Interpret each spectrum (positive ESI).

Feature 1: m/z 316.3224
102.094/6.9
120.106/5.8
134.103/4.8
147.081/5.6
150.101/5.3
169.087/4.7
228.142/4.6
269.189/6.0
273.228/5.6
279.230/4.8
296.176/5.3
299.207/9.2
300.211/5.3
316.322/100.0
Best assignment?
Tentative composition C19H42NO2+. The call may need more than this one scan. Retention time: 5.3 min.

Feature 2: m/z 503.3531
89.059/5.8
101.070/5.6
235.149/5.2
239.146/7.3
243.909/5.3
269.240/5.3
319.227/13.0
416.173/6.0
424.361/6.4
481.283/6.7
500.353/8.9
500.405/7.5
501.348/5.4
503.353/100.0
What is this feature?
Small ions: 101.070 C4H9N2O+, 89.059 C4H9O2+. Retention time: 5.9 min.

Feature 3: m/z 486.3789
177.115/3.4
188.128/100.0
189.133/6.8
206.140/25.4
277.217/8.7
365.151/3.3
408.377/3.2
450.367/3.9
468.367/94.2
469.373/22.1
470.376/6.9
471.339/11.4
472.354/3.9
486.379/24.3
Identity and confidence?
Precursor loses H2O to 468.367. Retention time: 6.2 min.

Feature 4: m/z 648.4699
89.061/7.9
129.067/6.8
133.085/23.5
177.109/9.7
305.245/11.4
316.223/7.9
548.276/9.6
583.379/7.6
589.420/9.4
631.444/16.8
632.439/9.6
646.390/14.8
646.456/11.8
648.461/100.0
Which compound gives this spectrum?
Precursor loses NH3 to 631.444. Small ions: 89.061 C4H9O2+. Retention time: 6.8 min.

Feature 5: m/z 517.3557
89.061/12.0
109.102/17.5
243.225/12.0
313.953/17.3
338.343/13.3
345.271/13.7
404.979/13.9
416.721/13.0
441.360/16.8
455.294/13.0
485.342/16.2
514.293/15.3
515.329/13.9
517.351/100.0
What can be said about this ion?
Small ions: 109.102 C8H13+, 89.061 C4H9O2+. Retention time: 7.8 min.

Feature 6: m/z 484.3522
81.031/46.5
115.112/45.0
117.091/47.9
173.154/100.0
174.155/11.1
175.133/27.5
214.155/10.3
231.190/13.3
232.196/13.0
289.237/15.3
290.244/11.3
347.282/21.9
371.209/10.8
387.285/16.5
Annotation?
Candidate ion formulas, none certain: C29H46N3O3+ (84% of fragment height). Retention time: 8.1 min.

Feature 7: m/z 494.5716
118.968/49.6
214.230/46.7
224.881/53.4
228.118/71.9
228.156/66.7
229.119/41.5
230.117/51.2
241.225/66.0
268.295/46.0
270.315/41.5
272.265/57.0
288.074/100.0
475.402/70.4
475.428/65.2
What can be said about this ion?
Tentative composition C34H72N+. A better scan would help confirm this. Retention time: 8.8 min.

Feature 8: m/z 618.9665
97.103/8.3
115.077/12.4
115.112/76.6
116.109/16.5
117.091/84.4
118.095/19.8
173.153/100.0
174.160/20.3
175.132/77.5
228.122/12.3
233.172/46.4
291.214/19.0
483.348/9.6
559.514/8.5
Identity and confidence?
Small ions: 174.160 C8H20N3O+, 97.103 C7H13+. Retention time: 9.0 min.

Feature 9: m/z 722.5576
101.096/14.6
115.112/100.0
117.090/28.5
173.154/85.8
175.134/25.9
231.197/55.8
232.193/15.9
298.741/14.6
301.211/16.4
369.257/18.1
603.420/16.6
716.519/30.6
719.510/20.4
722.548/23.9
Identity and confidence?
Candidate ion formulas, none certain: C42H76NO8+ (62% of fragment height). Retention time: 9.7 min.

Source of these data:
Organism or sample type: Homo sapiens
Mass spectrometer: maXis
Preparation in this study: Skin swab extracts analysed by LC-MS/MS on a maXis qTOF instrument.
Sample: material: skin swab extract
Study: skin swabs
Keywords: skin swabs, lesions
MassIVE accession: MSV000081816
